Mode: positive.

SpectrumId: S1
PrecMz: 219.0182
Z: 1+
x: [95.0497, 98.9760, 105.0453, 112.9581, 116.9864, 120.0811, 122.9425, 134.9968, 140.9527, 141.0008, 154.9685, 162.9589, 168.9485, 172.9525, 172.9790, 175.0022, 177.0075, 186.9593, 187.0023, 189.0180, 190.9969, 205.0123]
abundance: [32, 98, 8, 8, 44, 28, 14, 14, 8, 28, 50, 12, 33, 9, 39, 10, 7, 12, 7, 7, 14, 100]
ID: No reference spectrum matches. No confident formula. Low-mass fragments fit 105.0453 C6H5N2+. RT = 21.0 min

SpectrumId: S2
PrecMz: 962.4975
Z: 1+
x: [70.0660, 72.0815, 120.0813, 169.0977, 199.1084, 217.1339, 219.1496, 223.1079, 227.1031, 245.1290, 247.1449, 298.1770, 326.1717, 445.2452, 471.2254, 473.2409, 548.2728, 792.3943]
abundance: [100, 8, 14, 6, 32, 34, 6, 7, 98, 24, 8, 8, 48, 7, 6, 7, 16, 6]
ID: Ion C48H68N9O12+, likely [M+H]+ of C48H67N9O12; structure open. RT = 21.0 min.
Peak assignments: 792.3943 = C40H54N7O10+ | 326.1717 = C15H24N3O5+ | 298.1770 = C14H24N3O4+ | 247.1449 = C14H19N2O2+ | 245.1290 = C14H17N2O2+ | 227.1031 = C10H15N2O4+ | 223.1079 = C11H15N2O3+ | 219.1496 = C13H19N2O+ | 217.1339 = C13H17N2O+ | 199.1084 = C9H15N2O3+ | 169.0977 = C8H13N2O2+ | 120.0813 = C8H10N+ | 72.0815 = C4H10N+ | 70.0660 = C4H8N+
Structure candidates for C48H67N9O12 [M+H]+, most likely first: CC(NC(=O)C(N)C(C)C)C(=O)N1CCCC1C(=O)NC(Cc1ccccc1)C(=O)N1CCCC1C(=O)NC(CCC(=O)O)C(=O)NC(C(=O)NC(Cc1ccccc1)C(=O)NCC(=O)O)C(C)C (in silico) 0.10 | other 0.90

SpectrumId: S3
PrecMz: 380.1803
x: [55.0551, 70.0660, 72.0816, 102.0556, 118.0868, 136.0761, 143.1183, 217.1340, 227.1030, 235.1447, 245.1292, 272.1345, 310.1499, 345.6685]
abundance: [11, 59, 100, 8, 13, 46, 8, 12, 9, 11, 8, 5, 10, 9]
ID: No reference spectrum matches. No confident formula. Low-mass fragments fit 143.1183 C7H15N2O+, 136.0761 C8H10NO+, 118.0868 C5H12NO2+, 102.0556 C4H8NO2+. RT = 21.0 min

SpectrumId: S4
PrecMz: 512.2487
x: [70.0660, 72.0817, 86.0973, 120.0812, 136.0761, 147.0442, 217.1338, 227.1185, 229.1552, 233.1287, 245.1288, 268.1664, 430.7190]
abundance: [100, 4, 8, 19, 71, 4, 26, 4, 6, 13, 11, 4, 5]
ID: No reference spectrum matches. No confident formula. Low-mass fragments fit 136.0761 C8H10NO+, 120.0812 C8H10N+. RT = 21.0 min

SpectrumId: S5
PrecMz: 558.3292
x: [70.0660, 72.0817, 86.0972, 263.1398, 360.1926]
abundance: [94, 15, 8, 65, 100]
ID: [M+H]+ of C29H43N5O6; a weak lead is CC(C)C(N)C(=O)NC(C(=O)N1CCCC1C(=O)N1CCCC1C(=O)NC(Cc1ccccc1)C(=O)O)C(C)C or something close to it. Likely class: Polypeptides. RT = 21.0 min.
Peak assignments: 360.1926 = C19H26N3O4+ | 263.1398 = C14H19N2O3+ | 86.0972 = C5H12N+ | 72.0817 = C4H10N+ | 70.0660 = C4H8N+
Structure candidates for C29H43N5O6 [M+H]+, most likely first: CC(C)C(N)C(=O)NC(C(=O)N1CCCC1C(=O)N1CCCC1C(=O)NC(Cc1ccccc1)C(=O)O)C(C)C 0.45 | other 0.55

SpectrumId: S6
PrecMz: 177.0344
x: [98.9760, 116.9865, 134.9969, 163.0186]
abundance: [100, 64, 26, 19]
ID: Reads as calcium adduct ion (CaC7H9N2O+). RT = 21.0 min

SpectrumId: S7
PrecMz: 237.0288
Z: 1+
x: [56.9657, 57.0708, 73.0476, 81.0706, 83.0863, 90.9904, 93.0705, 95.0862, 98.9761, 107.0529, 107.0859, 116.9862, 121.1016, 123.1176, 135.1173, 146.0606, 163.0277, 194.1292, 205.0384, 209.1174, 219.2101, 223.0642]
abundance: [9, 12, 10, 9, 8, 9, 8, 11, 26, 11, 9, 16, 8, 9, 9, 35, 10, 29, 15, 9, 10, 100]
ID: Reads as calcium adduct ion (CaC7H12NO4Na+). RT = 21.0 min

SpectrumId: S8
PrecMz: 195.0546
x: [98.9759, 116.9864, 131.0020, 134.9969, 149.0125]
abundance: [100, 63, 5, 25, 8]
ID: Reads as calcium adduct ion (CaC5H15O5+). RT = 21.0 min

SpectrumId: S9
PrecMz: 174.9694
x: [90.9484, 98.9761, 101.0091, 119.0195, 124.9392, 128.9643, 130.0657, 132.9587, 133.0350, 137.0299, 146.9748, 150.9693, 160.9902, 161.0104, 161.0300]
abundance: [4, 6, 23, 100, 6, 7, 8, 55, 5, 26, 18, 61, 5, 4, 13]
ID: Reads as iron adduct ion (FeC4H7O4+). RT = 21.0 min

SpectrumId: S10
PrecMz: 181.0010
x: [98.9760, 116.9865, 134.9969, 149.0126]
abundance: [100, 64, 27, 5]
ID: Likely inorganic or metal-containing ion. RT = 21.0 min

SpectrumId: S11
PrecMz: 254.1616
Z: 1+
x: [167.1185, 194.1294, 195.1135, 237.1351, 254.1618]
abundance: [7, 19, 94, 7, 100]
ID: [M+H]+ of C11H19N5O2; a weak lead is Verpacamide A, NC(N)=NCCCC1NC(=O)C2CCCN2C1=O or something close to it. Likely class: Carboxylic acids and derivatives. RT = 21.1 min.
Peak assignments: 254.1618 = C11H20N5O2+ precursor | 237.1351 = C11H17N4O2+ (NH3 lost) | 195.1135 = C10H15N2O2+ (CH5N3 lost) | 194.1294 = C10H16N3O+ (CH4N2O lost) | 167.1185 = C9H15N2O+ (C2H5N3O lost)
Structure candidates for C11H19N5O2 [M+H]+, most likely first: Verpacamide A, NC(N)=NCCCC1NC(=O)C2CCCN2C1=O 0.60 | other 0.40

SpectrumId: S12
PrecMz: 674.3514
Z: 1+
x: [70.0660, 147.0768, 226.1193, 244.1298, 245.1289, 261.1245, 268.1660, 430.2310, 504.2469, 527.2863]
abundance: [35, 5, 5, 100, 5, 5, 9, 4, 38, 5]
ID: [M+H]+ of C32H47N7O9; a weak lead is CC(N)C(=O)NC(C(=O)N1CCCC1C(=O)NC(Cc1ccc(O)cc1)C(=O)N1CCCC1C(=O)NC(CCC(N)=O)C(=O)O)C(C)C or something close to it. Likely class: Carboxylic acids and derivatives. RT = 21.1 min.
Peak assignments: 504.2469 = C24H34N5O7+ | 430.2310 = C18H32N5O7+ | 268.1660 = C13H22N3O3+ | 261.1245 = C14H17N2O3+ | 245.1289 = C14H17N2O2+ | 244.1298 = C10H18N3O4+ | 226.1193 = C10H16N3O3+ | 147.0768 = C5H11N2O3+ | 70.0660 = C4H8N+
Structure candidates for C32H47N7O9 [M+H]+, most likely first: CC(N)C(=O)NC(C(=O)N1CCCC1C(=O)NC(Cc1ccc(O)cc1)C(=O)N1CCCC1C(=O)NC(CCC(N)=O)C(=O)O)C(C)C 0.32 | other 0.68

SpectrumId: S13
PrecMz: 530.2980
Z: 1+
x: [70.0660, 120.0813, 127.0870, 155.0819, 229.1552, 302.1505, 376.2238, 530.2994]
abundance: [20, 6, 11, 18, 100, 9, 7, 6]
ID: [M+H]+ of C27H39N5O6; a weak lead is CCC(C)C(NC(=O)C1CCCN1C(=O)C(Cc1ccccc1)NC(=O)C1CCCN1C(=O)CN)C(=O)O or something close to it. Likely class: Polypeptides. RT = 21.1 min.
Peak assignments: 530.2994 = C27H40N5O6+ precursor | 376.2238 = C20H30N3O4+ | 302.1505 = C16H20N3O3+ | 229.1552 = C11H21N2O3+ | 155.0819 = C7H11N2O2+ | 127.0870 = C6H11N2O+ | 120.0813 = C8H10N+ | 70.0660 = C4H8N+
Structure candidates for C27H39N5O6 [M+H]+, most likely first: CCC(C)C(NC(=O)C1CCCN1C(=O)C(Cc1ccccc1)NC(=O)C1CCCN1C(=O)CN)C(=O)O 0.31 | CC(C)CC(NC(=O)C1CCCN1C(=O)C(Cc1ccccc1)NC(=O)C1CCCN1C(=O)CN)C(=O)O 0.21 | other 0.48

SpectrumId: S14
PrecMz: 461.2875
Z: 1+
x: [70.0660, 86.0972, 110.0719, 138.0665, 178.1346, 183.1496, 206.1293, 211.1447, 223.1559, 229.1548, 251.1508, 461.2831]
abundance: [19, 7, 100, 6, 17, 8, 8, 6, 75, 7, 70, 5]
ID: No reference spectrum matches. No confident formula. Low-mass fragments fit 138.0665 C6H8N3O+, 110.0719 C5H8N3+, 86.0972 C5H12N+. RT = 21.1 min

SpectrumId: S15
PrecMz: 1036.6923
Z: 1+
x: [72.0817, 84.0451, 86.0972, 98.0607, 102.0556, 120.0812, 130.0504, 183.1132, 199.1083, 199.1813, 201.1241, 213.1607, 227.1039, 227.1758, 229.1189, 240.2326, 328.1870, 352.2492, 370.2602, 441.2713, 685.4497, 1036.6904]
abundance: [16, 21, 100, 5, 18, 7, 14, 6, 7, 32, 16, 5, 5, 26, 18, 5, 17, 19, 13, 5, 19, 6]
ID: Ion C53H94N7O13+, likely [M+H]+ of C53H93N7O13; structure open. Likely class: Peptidomimetics. RT = 21.1 min.
Peak assignments: 1036.6904 = C53H94N7O13+ precursor | 685.4497 = C32H65N2O13+ | 370.2602 = C20H36NO5+ | 352.2492 = C20H34NO4+ | 328.1870 = C15H26N3O5+ | 240.2326 = C15H30NO+ | 229.1189 = C10H17N2O4+ | 227.1758 = C12H23N2O2+ | 213.1607 = C11H21N2O2+ | 201.1241 = C9H17N2O3+ | 199.1813 = C11H23N2O+ | 199.1083 = C9H15N2O3+ | 183.1132 = C9H15N2O2+ | 130.0504 = C5H8NO3+ | 120.0812 = C8H10N+ | 102.0556 = C4H8NO2+ | 98.0607 = C5H8NO+ | 86.0972 = C5H12N+ | 84.0451 = C4H6NO+ | 72.0817 = C4H10N+
Structure candidates for C53H93N7O13 [M+H]+, most likely first: Surfactin C, CC(C)CCCCCCCCCC1CC(O)=NC(CCC(=O)O)C(O)=NC(CC(C)C)C(O)=NC(CC(C)C)C(O)=NC(C(C)C)C(O)=NC(CC(=O)O)C(O)=NC(CC(C)C)C(O)=NC(CC(C)C)C(=O)O1 0.30 | CCCCCCCCCCCCC1CC(=O)NC(CCC(=O)O)C(=O)NC(CC(C)C)C(=O)NC(CC(C)C)C(=O)NC(C(C)C)C(=O)NC(CC(=O)O)C(=O)NC(CC(C)C)C(=O)NC(CC(C)C)C(=O)O1 0.15 | CC(C)CCCCCCCCCCC1OC(=O)C(CC(C)C)NC(=O)C(CC(C)C)NC(=O)C(CC(=O)O)NC(=O)C(C(C)C)NC(=O)C(CC(C)C)NC(=O)C(CC(C)C)NC(=O)C(CCC(=O)O)NC1=O 0.07 | CCC(C)CCCCCCCCC1CC(O)=NC(CCC(=O)O)C(O)=NC(CC(C)C)C(O)=NC(CC(C)C)C(O)=NC(C(C)C)C(O)=NC(CC(=O)O)C(O)=NC(CC(C)C)C(O)=NC(CC(C)C)C(=O)O1 0.06 | CCC(C)CCCCCCCCC1CC(=O)NC(CCC(=O)O)C(=O)NC(CC(C)C)C(=O)NC(CC(C)C)C(=O)NC(C(C)C)C(=O)NC(CC(=O)O)C(=O)NC(CC(C)C)C(=O)NC(C(C)CC)C(=O)O1 0.05 | other 0.37

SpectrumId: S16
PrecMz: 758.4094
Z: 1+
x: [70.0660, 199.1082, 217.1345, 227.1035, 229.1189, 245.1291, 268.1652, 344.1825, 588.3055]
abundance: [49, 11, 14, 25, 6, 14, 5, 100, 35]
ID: Ion C37H56N7O10+, likely [M+H]+ of C37H55N7O10; structure open. Likely class: Carboxylic acids and derivatives. This scan alone may not settle the call. RT = 21.1 min.
Peak assignments: 588.3055 = C29H42N5O8+ | 344.1825 = C15H26N3O6+ | 245.1291 = C14H17N2O2+ | 229.1189 = C10H17N2O4+ | 227.1035 = C10H15N2O4+ | 217.1345 = C13H17N2O+ | 199.1082 = C9H15N2O3+ | 70.0660 = C4H8N+
Structure candidates for C37H55N7O10 [M+H]+, most likely first: CC(NC(=O)C(N)C(C)C)C(=O)N1CCCC1C(=O)NC(Cc1ccccc1)C(=O)N1CCCC1C(=O)NC(CCC(=O)O)C(=O)NC(C(=O)O)C(C)C (in silico) 0.15 | other 0.85

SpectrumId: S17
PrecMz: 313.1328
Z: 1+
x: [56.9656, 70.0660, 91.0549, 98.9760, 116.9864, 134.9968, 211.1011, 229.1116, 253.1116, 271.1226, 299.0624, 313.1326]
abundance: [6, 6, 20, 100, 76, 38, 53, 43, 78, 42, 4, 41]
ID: Reads as calcium adduct ion (CaC14H25O5+). RT = 21.1 min

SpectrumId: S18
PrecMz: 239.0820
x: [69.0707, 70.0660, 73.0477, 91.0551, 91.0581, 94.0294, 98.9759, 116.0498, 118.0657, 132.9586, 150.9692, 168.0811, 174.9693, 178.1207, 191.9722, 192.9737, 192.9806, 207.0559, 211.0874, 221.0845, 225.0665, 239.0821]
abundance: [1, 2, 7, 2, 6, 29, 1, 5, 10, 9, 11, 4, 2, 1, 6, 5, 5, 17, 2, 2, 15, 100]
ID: Ion C14H11N2O2+, likely [M+H]+ of C14H10N2O2; structure open. RT = 21.1 min.
Peak assignments: 239.0821 = C14H11N2O2+ precursor | 225.0665 = C13H9N2O2+ (CH2 lost) | 211.0874 = C13H11N2O+ (CO lost) | 207.0559 = C13H7N2O+ (CH4O lost) | 168.0811 = C12H10N+ (C2HNO2 lost) | 118.0657 = C8H8N+ | 116.0498 = C8H6N+ | 94.0294 = C5H4NO+ | 91.0551 = C7H7+
Structure candidates for C14H10N2O2 [M+H]+, most likely first: 3-benzylpyrrolo[1,2-a]pyrazine-1,4-dione, O=C1N=C(Cc2ccccc2)C(=O)n2cccc21 0.16 | other 0.84

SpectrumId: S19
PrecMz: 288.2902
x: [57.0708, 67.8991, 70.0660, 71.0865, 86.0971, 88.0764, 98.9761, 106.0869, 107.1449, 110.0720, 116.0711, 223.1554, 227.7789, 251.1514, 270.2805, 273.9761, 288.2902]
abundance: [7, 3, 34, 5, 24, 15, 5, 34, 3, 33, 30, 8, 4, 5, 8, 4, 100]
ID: Ion C17H38NO2+, likely [M+H]+ of C17H37NO2; structure open. RT = 21.2 min.
Peak assignments: 288.2902 = C17H38NO2+ precursor | 270.2805 = C17H36NO+ (H2O lost) | 106.0869 = C4H12NO2+ | 88.0764 = C4H10NO+ | 86.0971 = C5H12N+ | 71.0865 = C5H11+ | 70.0660 = C4H8N+ | 57.0708 = C4H9+
Structure candidates for C17H34O2 [M+NH4]+, most likely first: Methyl hexadecanoate, CCCCCCCCCCCCCCCC(=O)OC 0.16 | FA 17:0, CCCCCCCCCCCCCCCCC(=O)O 0.05 | other 0.79

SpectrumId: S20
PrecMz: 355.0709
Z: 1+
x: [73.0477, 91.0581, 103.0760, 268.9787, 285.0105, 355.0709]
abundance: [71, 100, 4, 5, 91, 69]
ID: Likely siloxane background ion. RT = 21.2 min

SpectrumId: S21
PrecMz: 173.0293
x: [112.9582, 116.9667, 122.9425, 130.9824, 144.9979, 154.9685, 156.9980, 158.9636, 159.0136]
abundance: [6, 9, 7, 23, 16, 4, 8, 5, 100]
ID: Reads as magnesium adduct ion (MgC4H6N4ONa+). RT = 21.2 min

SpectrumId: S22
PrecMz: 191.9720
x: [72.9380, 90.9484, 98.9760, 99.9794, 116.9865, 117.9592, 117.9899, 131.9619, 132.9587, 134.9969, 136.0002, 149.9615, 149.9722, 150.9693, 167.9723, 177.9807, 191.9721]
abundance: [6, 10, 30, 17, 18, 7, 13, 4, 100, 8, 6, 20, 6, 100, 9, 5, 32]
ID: Likely inorganic or metal-containing ion. RT = 21.2 min

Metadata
Organism: Pseudomonas frederiksbergensis
Mass spectrometer: Q Exactive
Study design: Soil bacterial isolates from a citizen-science antibiotic discovery project were grown and extracted for LC-MS/MS. The dataset was used to mine non-ribosomal peptides by matching spectra to genomes. Runs are one per strain plus blanks or controls, with no treatment groups.
Preparation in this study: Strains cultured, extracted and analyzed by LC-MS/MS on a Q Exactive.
Strain: OS210
Study: Tiny Earth JGI strains Batch 1
